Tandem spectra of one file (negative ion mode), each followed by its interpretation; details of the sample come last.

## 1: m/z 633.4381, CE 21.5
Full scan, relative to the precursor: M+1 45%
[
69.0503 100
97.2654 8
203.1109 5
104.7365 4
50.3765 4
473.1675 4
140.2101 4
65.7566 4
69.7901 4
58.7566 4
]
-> Ion formula probably C37H61O8-. A better scan would help confirm this. Much of the strong signal is not assigned to this ion. Observed at 600 s.

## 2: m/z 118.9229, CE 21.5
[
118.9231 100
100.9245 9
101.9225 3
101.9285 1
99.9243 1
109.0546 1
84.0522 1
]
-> Reads as inorganic or metal-containing ion. The spectrum may be mixed. Observed at 601 s.

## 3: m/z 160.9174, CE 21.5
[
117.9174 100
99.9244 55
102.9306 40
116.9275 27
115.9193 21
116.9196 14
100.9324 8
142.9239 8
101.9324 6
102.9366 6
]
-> Reads as inorganic or metal-containing ion. The spectrum may be mixed. Observed at 601 s.

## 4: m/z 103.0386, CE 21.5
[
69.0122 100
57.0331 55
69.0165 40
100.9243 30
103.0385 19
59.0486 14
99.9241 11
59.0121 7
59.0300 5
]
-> Losses from the precursor: CH2O2 to 57.0331. The spectrum may be mixed. Observed at 601 s.

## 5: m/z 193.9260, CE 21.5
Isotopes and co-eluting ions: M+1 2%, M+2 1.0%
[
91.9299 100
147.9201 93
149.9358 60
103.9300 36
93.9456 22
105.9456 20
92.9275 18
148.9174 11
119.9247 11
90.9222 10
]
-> Reads as inorganic or metal-containing ion. Observed at 602 s.

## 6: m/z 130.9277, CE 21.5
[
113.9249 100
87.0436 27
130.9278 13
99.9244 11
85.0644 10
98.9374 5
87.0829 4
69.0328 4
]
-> Reads as inorganic or metal-containing ion. Observed at 602 s.

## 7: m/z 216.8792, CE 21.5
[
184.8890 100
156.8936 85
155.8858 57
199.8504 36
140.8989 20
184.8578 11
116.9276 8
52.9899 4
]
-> Reads as inorganic or metal-containing ion. Observed at 602 s.

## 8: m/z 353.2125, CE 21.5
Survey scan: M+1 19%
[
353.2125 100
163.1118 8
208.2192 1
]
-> The ion is C23H29O3-. A better scan would help confirm this. Observed at 603 s.

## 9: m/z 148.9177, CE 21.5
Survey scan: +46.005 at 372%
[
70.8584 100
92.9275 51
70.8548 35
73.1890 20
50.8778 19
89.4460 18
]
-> Reads as inorganic or metal-containing ion. A better scan would help confirm this. Observed at 603 s.

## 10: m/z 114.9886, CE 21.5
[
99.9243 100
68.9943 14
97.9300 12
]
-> Reads as inorganic or metal-containing ion. A better scan would help confirm this. The spectrum may be mixed. Observed at 603 s.

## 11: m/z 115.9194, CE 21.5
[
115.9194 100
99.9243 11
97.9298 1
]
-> Reads as inorganic or metal-containing ion. A better scan would help confirm this. Observed at 603 s.

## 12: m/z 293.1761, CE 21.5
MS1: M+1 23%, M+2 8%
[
236.1051 100 C13H16O4-•
221.1543 58 C14H21O2- (C3H4O2 lost)
293.1761 45 precursor
69.0503 32
69.0461 13
220.1467 8
71.0123 7
260.8772 4
236.1295 3
112.9843 3
]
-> The ion is C17H25O4-. A better scan would help confirm this. Observed at 604 s.

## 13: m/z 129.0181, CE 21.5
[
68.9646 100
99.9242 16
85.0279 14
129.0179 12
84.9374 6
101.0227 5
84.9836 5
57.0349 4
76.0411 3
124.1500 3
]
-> Reads as inorganic or metal-containing ion. The spectrum may be mixed. Observed at 604 s.

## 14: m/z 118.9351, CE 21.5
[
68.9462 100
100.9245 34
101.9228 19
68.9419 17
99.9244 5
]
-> Reads as inorganic or metal-containing ion. The spectrum may be mixed. Observed at 604 s.

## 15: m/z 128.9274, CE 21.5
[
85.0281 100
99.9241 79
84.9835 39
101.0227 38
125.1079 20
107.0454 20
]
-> Reads as inorganic or metal-containing ion. A better scan would help confirm this. The spectrum may be mixed. Observed at 604 s.

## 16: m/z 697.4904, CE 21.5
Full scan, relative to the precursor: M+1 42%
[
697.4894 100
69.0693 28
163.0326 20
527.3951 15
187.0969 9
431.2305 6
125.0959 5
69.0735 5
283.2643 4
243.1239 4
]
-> The ion is C39H69O10-. A better scan would help confirm this. Observed at 606 s.

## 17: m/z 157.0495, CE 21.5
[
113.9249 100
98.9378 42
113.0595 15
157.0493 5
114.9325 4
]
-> Reads as inorganic or metal-containing ion. The spectrum may be mixed. Observed at 608 s.

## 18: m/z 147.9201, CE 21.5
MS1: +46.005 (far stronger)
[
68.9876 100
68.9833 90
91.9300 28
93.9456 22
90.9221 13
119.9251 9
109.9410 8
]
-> Reads as inorganic or metal-containing ion. Observed at 609 s.

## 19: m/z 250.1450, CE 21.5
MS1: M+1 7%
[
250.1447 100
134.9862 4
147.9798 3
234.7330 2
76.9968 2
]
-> Reads as inorganic or metal-containing ion. A better scan would help confirm this. Observed at 610 s.

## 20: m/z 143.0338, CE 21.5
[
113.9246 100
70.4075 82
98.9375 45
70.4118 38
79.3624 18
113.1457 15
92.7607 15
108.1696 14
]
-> Reads as inorganic or metal-containing ion. A better scan would help confirm this. The spectrum may be mixed. Observed at 611 s.

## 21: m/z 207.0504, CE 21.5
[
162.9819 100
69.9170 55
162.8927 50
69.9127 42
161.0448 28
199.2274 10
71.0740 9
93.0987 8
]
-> Reads as inorganic or metal-containing ion. The spectrum may be mixed. Observed at 611 s.

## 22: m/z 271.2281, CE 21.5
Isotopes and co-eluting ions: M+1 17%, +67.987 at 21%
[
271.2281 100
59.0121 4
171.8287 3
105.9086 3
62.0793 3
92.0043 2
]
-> Ion formula probably C16H31O3-. Observed at 611 s.

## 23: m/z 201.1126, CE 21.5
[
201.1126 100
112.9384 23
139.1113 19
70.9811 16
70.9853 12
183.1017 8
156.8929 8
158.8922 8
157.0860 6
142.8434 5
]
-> Ion C10H17O4-, likely [M-H]- of C10H18O4; structure open. The spectrum may be mixed. Observed at 613 s.

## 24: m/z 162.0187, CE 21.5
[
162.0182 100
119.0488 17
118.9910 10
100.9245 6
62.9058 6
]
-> Reads as inorganic or metal-containing ion. A better scan would help confirm this. Observed at 613 s.

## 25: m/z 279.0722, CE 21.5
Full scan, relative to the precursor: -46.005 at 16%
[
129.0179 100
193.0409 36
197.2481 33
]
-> The ion is C10H15O9-. A better scan would help confirm this. Observed at 616 s.

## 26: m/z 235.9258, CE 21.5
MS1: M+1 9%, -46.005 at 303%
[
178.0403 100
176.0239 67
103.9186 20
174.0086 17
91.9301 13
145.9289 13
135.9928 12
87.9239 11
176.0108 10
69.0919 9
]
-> Reads as inorganic or metal-containing ion. Observed at 617 s.

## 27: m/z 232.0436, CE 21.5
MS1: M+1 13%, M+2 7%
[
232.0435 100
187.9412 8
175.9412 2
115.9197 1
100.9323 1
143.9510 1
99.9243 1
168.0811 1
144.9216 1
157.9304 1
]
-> Reads as inorganic or metal-containing ion. Observed at 618 s.

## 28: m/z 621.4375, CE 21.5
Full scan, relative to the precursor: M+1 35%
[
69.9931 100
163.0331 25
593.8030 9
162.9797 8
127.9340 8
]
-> Ion formula probably C36H61O8-. A better scan would help confirm this. Much of the strong signal is not assigned to this ion. Observed at 619 s.

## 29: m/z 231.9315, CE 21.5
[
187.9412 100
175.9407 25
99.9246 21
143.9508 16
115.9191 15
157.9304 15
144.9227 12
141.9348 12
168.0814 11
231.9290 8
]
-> Reads as inorganic or metal-containing ion. The spectrum may be mixed. Observed at 619 s.

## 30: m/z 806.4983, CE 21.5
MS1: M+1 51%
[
277.2173 100 C18H29O2-
806.4977 49 precursor
546.2835 5 C26H45NO9P-
760.4539 4
277.1861 3
738.5063 2
]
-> Probably PS 38:6, C44H74NO10P, as [M-H]-. Observed at 620 s.

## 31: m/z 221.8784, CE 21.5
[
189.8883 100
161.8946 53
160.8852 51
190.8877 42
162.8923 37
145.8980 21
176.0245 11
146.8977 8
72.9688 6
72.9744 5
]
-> Reads as inorganic or metal-containing ion. Observed at 620 s.

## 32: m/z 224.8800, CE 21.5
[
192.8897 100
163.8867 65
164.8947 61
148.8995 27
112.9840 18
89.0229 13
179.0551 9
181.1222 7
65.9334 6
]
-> Reads as inorganic or metal-containing ion. Observed at 620 s.

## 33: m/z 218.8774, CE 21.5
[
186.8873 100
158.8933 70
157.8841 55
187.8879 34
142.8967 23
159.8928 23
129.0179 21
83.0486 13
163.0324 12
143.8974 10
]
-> Reads as inorganic or metal-containing ion. The spectrum may be mixed. Observed at 621 s.

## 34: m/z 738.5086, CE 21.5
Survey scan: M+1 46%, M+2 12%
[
279.2331 100 C18H31O2-
738.5086 74 precursor
152.9949 7 C3H6O5P-
82.0589 4
458.2681 4
]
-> Ion C41H73NO8P-, likely [M-H]- of C41H74NO8P; structure open. Observed at 621 s.
Ranked candidates for C41H74NO8P [M-H]-: LNAPE 18:2/N-18:2, CCCCCC=CCC=CCCCCCCCC(=O)NCCOP(=O)(O)OCC(O)COC(=O)CCCCCCCC=CCC=CCCCCC (0.30); none of these (0.70)

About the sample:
Organism or sample type: Solanum lycopersicum
MS platform: Thermo Q Exactive Plus Orbitrap
Extract: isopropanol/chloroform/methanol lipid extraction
Method: C30 reversed phase, negative mode
Treatment: control (no waterlogging)
Material: roots
Strain: Moneymaker
Sample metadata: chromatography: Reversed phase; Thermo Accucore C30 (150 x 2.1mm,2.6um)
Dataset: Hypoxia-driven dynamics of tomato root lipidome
